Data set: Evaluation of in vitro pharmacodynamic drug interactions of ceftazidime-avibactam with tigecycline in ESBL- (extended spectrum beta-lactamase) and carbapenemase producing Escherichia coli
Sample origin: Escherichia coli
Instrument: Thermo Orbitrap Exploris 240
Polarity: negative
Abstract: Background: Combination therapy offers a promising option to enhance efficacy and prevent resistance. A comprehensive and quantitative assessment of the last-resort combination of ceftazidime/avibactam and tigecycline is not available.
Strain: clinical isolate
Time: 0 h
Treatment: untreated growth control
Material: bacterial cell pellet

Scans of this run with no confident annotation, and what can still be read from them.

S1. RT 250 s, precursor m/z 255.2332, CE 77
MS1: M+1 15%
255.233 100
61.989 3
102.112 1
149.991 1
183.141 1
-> Best ion formula, uncertain: C16H31O2-.

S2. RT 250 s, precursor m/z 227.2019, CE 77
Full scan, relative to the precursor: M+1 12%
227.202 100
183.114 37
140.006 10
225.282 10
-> Composition C14H27O2-; not identified further.

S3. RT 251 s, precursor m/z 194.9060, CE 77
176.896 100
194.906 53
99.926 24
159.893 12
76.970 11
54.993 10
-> Likely inorganic or metal-containing ion.

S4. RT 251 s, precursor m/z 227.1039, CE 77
183.114 100 C9H15N2O2- (CO2 lost)
227.105 40 C10H15N2O4- precursor
100.102 24
-> Likely formula C10H16N2O4 ([M-H]-, ion C10H15N2O4-). A better scan would help confirm this. The spectrum may be mixed.
Chance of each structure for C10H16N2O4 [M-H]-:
Pyroglutamylvaline, CC(C)C(NC(=O)C1CCC(=O)N1)C(=O)O: 0.07
3-(3,6-dioxo-5-propan-2-ylpiperazin-2-yl)propanoic acid, CC(C)C1NC(=O)C(CCC(=O)O)NC1=O: 0.03
not listed: 0.90

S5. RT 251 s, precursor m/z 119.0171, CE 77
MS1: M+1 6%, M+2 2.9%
119.017 100 C4H7O2S- precursor
76.970 57 CHO2S- (C3H6 lost)
60.975 19 CHOS- (C3H6O lost)
59.968 10
-> Best ion formula, uncertain: C4H7O2S-. Class: Sulfonyls.

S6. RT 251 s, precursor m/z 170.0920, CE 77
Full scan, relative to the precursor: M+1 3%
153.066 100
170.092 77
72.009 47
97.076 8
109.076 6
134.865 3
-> Precursor loses NH3 to 153.066.

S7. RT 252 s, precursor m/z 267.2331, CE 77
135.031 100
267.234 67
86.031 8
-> Composition C17H31O2-; not identified further. A better scan would help confirm this. Some main peaks are unassigned, so the spectrum may be mixed. The spectrum may be mixed.

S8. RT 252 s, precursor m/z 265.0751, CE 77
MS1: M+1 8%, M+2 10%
59.014 100 C2H3O2-
96.960 31 HO4S-
73.010 9
157.922 8
-> Best ion formula, uncertain: C10H17O6S-.

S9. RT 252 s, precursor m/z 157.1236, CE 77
59.014 100 C2H3O2- (C7H14 lost)
157.124 71 C9H17O2- precursor
71.960 13
-> Likely formula C9H18O2 ([M-H]-, ion C9H17O2-). A better scan would help confirm this. The spectrum may be mixed.
Chance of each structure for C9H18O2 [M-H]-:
Heptyl acetate, CCCCCCCOC(C)=O: 0.26
not listed: 0.74

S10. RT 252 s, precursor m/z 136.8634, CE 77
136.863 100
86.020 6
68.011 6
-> Likely inorganic or metal-containing ion. A better scan would help confirm this. The spectrum may be mixed.

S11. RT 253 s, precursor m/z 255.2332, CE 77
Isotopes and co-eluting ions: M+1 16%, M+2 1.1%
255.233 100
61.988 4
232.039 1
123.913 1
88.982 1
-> Composition C16H31O2-; not identified further.

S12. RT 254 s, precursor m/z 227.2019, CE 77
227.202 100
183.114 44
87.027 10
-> Composition C14H27O2-; not identified further. A better scan would help confirm this. The spectrum may be mixed.

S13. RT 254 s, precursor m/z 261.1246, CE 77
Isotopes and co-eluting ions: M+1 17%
113.072 100 C5H9N2O-
261.126 88 C14H17N2O3- precursor
162.953 39
94.959 37
-> Likely formula C14H18N2O3 ([M-H]-, ion C14H17N2O3-). Class: Carboxylic acids and derivatives.

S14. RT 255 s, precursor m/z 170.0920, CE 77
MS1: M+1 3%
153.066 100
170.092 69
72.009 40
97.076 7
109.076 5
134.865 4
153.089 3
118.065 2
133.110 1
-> Precursor loses NH3 to 153.066.

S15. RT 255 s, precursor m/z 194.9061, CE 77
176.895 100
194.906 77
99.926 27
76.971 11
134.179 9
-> Likely inorganic or metal-containing ion.

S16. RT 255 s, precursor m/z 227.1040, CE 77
183.115 100 C9H15N2O2- (CO2 lost)
227.104 38 C10H15N2O4- precursor
197.085 29
66.922 27
-> Likely formula C10H16N2O4 ([M-H]-, ion C10H15N2O4-). The spectrum may be mixed.
Chance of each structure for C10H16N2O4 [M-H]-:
Pyroglutamylvaline, CC(C)C(NC(=O)C1CCC(=O)N1)C(=O)O: 0.14
3-(3,6-dioxo-5-propan-2-ylpiperazin-2-yl)propanoic acid, CC(C)C1NC(=O)C(CCC(=O)O)NC1=O: 0.04
not listed: 0.82

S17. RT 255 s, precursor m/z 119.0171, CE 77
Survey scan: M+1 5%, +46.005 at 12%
119.017 100 C4H7O2S- precursor
76.970 59 CHO2S- (C3H6 lost)
60.975 14 CHOS- (C3H6O lost)
101.006 9 C4H5OS- (H2O lost)
117.002 8
-> Best ion formula, uncertain: C4H7O2S-.

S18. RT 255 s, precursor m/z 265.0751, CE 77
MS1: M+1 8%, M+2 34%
59.014 100 C2H3O2-
96.960 27 HO4S-
85.030 9 C4H5O2-
-> Likely formula C10H18O6S ([M-H]-, ion C10H17O6S-). A better scan would help confirm this.

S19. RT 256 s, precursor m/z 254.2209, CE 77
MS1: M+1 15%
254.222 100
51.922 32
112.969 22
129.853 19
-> Best ion formula, uncertain: C16H29O2-. The selected precursor is its M+1 isotope peak.

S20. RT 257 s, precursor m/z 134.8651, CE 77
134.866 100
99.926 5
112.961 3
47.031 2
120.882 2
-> Likely inorganic or metal-containing ion. The spectrum may be mixed.

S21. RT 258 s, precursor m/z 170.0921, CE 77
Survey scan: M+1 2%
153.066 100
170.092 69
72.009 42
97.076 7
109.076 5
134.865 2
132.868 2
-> Precursor loses NH3 to 153.066.

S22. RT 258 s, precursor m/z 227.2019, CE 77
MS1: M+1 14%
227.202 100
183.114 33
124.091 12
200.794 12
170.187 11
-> Composition C14H27O2-; not identified further.

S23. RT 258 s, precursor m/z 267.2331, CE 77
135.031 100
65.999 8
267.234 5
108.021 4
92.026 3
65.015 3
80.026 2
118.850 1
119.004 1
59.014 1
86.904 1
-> Best ion formula, uncertain: C17H31O2-. Some main peaks are unassigned, so the spectrum may be mixed. The spectrum may be mixed.

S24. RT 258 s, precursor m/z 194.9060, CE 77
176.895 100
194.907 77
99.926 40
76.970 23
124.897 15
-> Likely inorganic or metal-containing ion.

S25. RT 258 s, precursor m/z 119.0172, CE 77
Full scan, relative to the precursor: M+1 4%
119.017 100 C4H7O2S- precursor
76.970 74 CHO2S- (C3H6 lost)
60.975 18 CHOS- (C3H6O lost)
59.968 9
74.946 7
57.991 6
-> Best ion formula, uncertain: C4H7O2S-.

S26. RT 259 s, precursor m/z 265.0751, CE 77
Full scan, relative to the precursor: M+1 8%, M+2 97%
59.014 100 C2H3O2-
96.960 25 HO4S-
79.958 9
149.891 8
115.864 7
88.943 7
-> Likely formula C10H18O6S ([M-H]-, ion C10H17O6S-). A better scan would help confirm this.

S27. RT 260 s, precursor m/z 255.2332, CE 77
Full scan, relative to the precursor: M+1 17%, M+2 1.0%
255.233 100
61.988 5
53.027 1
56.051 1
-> Composition C16H31O2-; not identified further.

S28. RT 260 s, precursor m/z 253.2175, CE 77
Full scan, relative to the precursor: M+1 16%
253.218 100 C16H29O2- precursor
209.155 9 C13H21O2- (C3H8 lost)
67.029 3
224.800 2
-> A weak lead: FA 16:1, C16H30O2, [M-H]-.

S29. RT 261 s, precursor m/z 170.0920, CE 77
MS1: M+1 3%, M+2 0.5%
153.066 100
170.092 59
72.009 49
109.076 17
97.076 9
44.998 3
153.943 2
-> Precursor loses NH3 to 153.066.
